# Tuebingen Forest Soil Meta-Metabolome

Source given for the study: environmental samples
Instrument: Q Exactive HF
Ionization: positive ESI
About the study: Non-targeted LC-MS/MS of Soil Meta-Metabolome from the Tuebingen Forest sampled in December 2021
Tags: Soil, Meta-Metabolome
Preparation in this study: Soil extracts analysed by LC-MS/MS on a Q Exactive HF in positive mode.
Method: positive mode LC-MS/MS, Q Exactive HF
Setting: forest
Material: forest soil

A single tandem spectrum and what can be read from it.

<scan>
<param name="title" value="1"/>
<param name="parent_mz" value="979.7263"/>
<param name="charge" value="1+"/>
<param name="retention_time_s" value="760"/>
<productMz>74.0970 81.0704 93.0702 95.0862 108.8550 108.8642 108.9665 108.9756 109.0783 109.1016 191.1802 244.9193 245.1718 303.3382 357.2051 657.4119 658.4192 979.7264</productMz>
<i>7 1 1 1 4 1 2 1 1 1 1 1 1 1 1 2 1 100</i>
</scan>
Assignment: Low-mass fragments fit 109.1016 C8H13+, 93.0702 C7H9+, 81.0704 C6H9+. No formula scored well. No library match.
